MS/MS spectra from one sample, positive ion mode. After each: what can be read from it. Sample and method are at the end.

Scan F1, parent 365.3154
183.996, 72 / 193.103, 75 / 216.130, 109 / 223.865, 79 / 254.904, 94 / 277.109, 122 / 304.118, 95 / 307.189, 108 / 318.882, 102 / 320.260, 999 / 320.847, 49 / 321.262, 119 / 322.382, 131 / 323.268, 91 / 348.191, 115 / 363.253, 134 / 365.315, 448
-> Ion formula probably C22H41N2O2+. Observed at 72 s.

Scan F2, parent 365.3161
173.140, 93 / 184.126, 109 / 216.084, 53 / 217.130, 103 / 221.125, 52 / 226.957, 81 / 242.077, 86 / 249.211, 92 / 260.964, 108 / 262.002, 50 / 263.999, 130 / 307.159, 86 / 318.260, 80 / 320.259, 999 = C20H34NO2+ (C2H7N lost) / 321.258, 354 / 330.908, 143 / 344.988, 75 / 355.208, 75 / 356.959, 55 / 365.319, 424 = precursor
-> Ion formula probably C22H41N2O2+. A better scan would help confirm this. Observed at 133 s.

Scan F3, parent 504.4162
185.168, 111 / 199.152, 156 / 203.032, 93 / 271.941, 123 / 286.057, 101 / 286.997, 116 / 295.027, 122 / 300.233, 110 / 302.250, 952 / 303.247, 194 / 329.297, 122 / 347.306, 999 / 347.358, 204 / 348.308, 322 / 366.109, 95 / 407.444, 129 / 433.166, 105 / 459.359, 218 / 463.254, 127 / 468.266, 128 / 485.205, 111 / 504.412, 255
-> Ion formula probably C30H54N3O3+. Observed at 175 s.

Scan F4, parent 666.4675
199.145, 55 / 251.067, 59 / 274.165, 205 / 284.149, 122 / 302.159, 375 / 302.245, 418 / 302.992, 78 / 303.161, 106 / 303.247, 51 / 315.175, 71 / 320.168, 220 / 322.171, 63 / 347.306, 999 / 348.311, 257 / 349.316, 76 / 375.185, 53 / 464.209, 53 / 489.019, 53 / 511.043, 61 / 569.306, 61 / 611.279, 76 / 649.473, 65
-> Tentative formulas, best first: C34H69NO9P+, score 0.16. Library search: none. Observed at 187 s.

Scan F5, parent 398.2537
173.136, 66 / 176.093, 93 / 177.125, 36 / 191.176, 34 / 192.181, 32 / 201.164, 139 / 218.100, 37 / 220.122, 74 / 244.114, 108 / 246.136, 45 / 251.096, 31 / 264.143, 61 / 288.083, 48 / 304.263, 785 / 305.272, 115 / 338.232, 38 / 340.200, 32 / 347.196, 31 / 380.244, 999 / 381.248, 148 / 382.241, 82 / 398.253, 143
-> Mass differences fit H2O to 380.244. Tentative formulas, best first: C21H36NO6+, score 0.93. The first would be C21H35NO6 as [M+H]+. Under C21H36NO6+: fragments: 380.244 C21H34NO5+, 264.143 C11H22NO6+, 201.164 C15H21+. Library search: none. Observed at 206 s.

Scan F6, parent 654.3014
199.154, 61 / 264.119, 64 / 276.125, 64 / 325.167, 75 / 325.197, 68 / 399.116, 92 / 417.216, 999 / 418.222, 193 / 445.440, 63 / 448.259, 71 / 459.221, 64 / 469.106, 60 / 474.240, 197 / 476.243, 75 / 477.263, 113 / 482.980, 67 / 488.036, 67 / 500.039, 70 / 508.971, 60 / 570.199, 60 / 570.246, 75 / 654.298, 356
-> Mass differences fit C6H12O6 to 474.240. Tentative formulas, best first: C34H44N3O10+, score 0.09. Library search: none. Observed at 240 s.

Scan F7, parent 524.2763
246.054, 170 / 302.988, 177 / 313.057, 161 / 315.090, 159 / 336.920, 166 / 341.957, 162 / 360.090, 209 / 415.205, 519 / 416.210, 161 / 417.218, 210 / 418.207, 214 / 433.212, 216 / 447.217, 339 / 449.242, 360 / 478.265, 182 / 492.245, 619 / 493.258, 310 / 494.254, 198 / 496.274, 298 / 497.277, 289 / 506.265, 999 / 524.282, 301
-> Mass differences fit H2O to 506.265, C3H9NO2 to 433.212. No formula scored well. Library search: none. Observed at 243 s.

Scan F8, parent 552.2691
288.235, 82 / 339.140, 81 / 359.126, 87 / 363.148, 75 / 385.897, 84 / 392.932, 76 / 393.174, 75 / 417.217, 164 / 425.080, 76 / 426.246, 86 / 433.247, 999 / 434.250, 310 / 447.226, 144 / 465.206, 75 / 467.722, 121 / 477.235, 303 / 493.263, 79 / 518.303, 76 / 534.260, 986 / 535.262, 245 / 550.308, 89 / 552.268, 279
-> Mass differences fit H2O to 534.260, C2H5NO2 to 477.235. No formula scored well. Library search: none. Observed at 245 s.

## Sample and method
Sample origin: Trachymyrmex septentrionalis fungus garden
Acquired on: maXis
Study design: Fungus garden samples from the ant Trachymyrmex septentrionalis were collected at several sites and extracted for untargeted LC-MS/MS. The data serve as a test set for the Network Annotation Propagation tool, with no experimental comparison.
Material: fungus garden
Method: C18 reversed phase, ESI, maXis Q-TOF
Extract: dichloromethane/methanol
Study: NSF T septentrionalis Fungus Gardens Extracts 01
